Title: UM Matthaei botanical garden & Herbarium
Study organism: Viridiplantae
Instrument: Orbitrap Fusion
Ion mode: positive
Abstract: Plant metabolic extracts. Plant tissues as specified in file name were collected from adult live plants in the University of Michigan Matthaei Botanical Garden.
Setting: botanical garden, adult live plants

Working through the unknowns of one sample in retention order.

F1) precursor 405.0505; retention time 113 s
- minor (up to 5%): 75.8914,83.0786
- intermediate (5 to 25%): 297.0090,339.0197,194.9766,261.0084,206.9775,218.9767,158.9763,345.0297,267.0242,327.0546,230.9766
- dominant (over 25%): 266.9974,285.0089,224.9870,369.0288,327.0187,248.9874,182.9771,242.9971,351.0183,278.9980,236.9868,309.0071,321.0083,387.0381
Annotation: Probably not a sample metabolite as such: iron adduct ion, FeC17H19NO7+. Estimated probability 0.71.

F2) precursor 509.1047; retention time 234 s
- minor (up to 5%): 72.0141,63.0749
- intermediate (5 to 25%): 473.0858,419.0749,251.2972,323.9020,419.1272,186.2338
- dominant (over 25%): 509.1046 [precursor],389.0624 [C20H14NaO7+ loss of C4H8O4],491.0938 [C24H20NaO10+ loss of H2O]
Annotation: Best ion formula, uncertain: C24H22NaO11+. Estimated probability 0.53.

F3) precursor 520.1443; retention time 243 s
- minor (up to 5%): 467.0958,335.0547,449.0864
- intermediate (5 to 25%): 337.0702 [C19H13O6+ loss of C5H13NO6],389.0650 [C22H13O7+ loss of C2H13NO5],107.0494 [C7H7O+],431.0759 [C24H15O8+ loss of H11NO4],503.1183 [C24H23O12+ loss of NH3],419.0758 [C23H15O8+ loss of CH11NO4],347.0544
- dominant (over 25%): 485.1073 [C24H21O11+ loss of H2O + NH3],365.0651
Annotation: Best ion formula, uncertain: C24H26NO12+. Estimated probability 0.51.

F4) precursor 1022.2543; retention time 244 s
- minor (up to 5%): 337.0708,389.0637,746.0638,419.0761
- intermediate (5 to 25%): 365.0652 [C20H13O7+]
- dominant (over 25%): 485.1073 [C24H21O11+],503.1177 [C24H23O12+]
Annotation: C48H48NO24+; most likely C24H22O12 as [2M+NH4]+. No structure assigned. This ion alone may not settle the call. Estimated probability 0.81.

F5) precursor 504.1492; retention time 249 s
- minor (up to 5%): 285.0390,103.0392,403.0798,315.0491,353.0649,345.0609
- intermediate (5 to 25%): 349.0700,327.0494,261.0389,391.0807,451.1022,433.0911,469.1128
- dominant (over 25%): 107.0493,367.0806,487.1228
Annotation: Precursor loses NH3 to 487.1228. Ranked ion formulas (unconfirmed): C24H26NO11+ (94% of fragment height). If right, neutral C24H22O11, [M+NH4]+. Assuming C24H26NO11+: main product ions: 487.1228 C24H23O11+, 469.1128 C24H21O10+, 451.1022 C24H19O9+, 433.0911 C24H17O8+, 391.0807 C22H15O7+, 367.0806 C20H15O7+, 327.0494 C17H11O7+, 261.0389 C13H9O6+, 107.0493 C7H7O+. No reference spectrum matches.

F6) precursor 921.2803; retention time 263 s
- intermediate (5 to 25%): 323.0914 [C19H15O5+],337.6637,229.0485 [C13H9O4+],745.9797,337.6970,425.1209,565.9013,661.6536,471.8098,297.7327,182.9954
- dominant (over 25%): 107.0493 [C7H7O+],341.1012 [C19H17O6+],365.1019 [C21H17O6+]
Annotation: Best ion formula, uncertain: C46H49O20+. Estimated probability 0.52.

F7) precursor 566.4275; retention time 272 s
- minor (up to 5%): 114.0914 [C6H12NO+],228.1588 [C12H22NO3+],453.3438 [C24H45N4O4+ loss of C6H11NO],525.0999,184.0734,226.1910,339.2743,341.2434,228.0332,287.1931,195.1446,71.0698,50.0614
- intermediate (5 to 25%): 435.3322 [C24H43N4O3+ loss of C6H13NO2],322.2482 [C18H32N3O2+],209.1646 [C12H21N2O+]
- dominant (over 25%): 566.4270 [precursor],548.4165 [C30H54N5O4+ loss of H2O]
Annotation: [M+H]+ of C30H55N5O5; best candidate, uncertain: O=C1CCCCCNC(=O)CCCCCNC(=O)CCCCCNC(=O)CCCCCNC(=O)CCCCCN1. Estimated probability 0.55.
Ranked candidates for C30H55N5O5 [M+H]+: O=C1CCCCCNC(=O)CCCCCNC(=O)CCCCCNC(=O)CCCCCNC(=O)CCCCCN1, p=0.55 | something else, p=0.45

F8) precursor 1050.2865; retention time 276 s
- minor (up to 5%): 389.0661 [C22H13O7+],503.1180,746.0378,419.0739,397.0953,256.0690,107.0494
- intermediate (5 to 25%): 337.0703 [C19H13O6+],255.0637
- dominant (over 25%): 485.1072 [C24H21O11+],365.0648 [C20H13O7+],517.1331 [C25H25O12+]
Annotation: C50H52NO24+; most likely C25H24O12 as [2M+NH4]+. No structure assigned. This ion alone may not settle the call. Estimated probability 0.82.

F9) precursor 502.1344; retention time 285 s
- minor (up to 5%): 351.0500 [C19H11O7+ loss of C5H13NO4],467.0966,419.0765,381.0579,377.0666
- intermediate (5 to 25%): 431.0755 [C24H15O8+ loss of H9NO3],389.0648 [C22H13O7+ loss of C2H11NO4],335.0545 [C19H11O6+ loss of C5H13NO5],449.0865 [C24H17O9+ loss of 2 H2O + NH3],347.0542
- dominant (over 25%): 365.0651 [C20H13O7+ loss of C4H11NO4],485.1073 [C24H21O11+ loss of NH3]
Annotation: Best ion formula, uncertain: C24H24NO11+. Estimated probability 0.51.

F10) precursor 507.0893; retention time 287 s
- minor (up to 5%): 453.0585,469.8575,422.4142,412.4703,264.8375,220.8683,65.9824,50.9721
- intermediate (5 to 25%): 417.0580 [C21H14NaO8+ loss of C3H6O3],489.0793 [C24H18NaO10+ loss of H2O],471.0686
- dominant (over 25%): 507.0890 [precursor],387.0466 [C20H12NaO7+ loss of C4H8O4]
Annotation: C24H20NaO11+; most likely C24H20O11 as [M+Na]+. No structure assigned. Estimated probability 0.73.

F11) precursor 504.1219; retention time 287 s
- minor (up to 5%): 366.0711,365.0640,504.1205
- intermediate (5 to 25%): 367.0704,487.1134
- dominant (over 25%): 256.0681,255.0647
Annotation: Ranked ion formulas (unconfirmed): C26H22N3O6S+ (85% of fragment height). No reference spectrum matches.

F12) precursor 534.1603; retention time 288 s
- minor (up to 5%): 463.1023 [C25H19O9+ loss of H9NO3],517.1353,433.0915,445.0946
- intermediate (5 to 25%): 403.0816 [C23H15O7+ loss of C2H13NO5],351.0864 [C20H15O6+ loss of C5H13NO6],481.1119 [C25H21O10+ loss of 2 H2O + NH3]
- dominant (over 25%): 499.1228 [C25H23O11+ loss of H2O + NH3],379.0805
Annotation: Best ion formula, uncertain: C25H28NO12+. Estimated probability 0.69.

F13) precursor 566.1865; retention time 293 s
- minor (up to 5%): 349.0699,184.0737
- intermediate (5 to 25%): 481.1126 [C25H21O10+ loss of CH11NO3],463.1019 [C25H19O9+ loss of CH13NO4],403.0816 [C23H15O7+ loss of C3H17NO6],433.0912 [C24H17O8+ loss of C2H15NO5],445.0909
- dominant (over 25%): 499.1231 [C25H23O11+ loss of CH9NO2],379.0806
Annotation: Best ion formula, uncertain: C26H32NO13+. Estimated probability 0.74.

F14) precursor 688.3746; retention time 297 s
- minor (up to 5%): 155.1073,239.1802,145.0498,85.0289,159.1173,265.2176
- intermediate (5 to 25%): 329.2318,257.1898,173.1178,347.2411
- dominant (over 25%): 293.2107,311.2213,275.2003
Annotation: Ranked ion formulas (unconfirmed): C30H58NO16+ (87% of fragment height). If right, neutral C30H54O16, [M+NH4]+. Assuming C30H58NO16+: fragment formulas: 329.2318 C18H33O5+, 311.2213 C18H31O4+, 293.2107 C18H29O3+, 275.2003 C18H27O2+, 257.1898 C18H25O+, 173.1178 C9H17O3+. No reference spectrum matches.

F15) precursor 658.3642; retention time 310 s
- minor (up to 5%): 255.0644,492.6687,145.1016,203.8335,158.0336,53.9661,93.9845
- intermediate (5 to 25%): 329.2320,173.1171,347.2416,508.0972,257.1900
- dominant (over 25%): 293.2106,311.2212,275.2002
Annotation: Ranked ion formulas (unconfirmed): C29H56NO15+ (81% of fragment height). If right, neutral C29H52O15, [M+NH4]+. Assuming C29H56NO15+: fragments: 347.2416 C18H35O6+, 329.2320 C18H33O5+, 311.2212 C18H31O4+, 293.2106 C18H29O3+, 275.2002 C18H27O2+, 257.1900 C18H25O+, 173.1171 C9H17O3+. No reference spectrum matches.

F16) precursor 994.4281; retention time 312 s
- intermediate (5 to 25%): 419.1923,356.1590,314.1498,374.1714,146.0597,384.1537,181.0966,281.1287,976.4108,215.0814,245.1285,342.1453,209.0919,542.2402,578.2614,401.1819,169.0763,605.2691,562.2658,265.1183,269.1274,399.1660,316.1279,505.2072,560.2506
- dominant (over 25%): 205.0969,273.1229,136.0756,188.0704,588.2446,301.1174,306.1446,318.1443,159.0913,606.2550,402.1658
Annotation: Low-mass fragments fit 159.0913 C10H11N2+, 136.0756 C8H10NO+. Possible markers: 159.0913 (tryptophan immonium), 136.0756 (tyrosine immonium). Formula: undetermined. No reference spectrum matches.
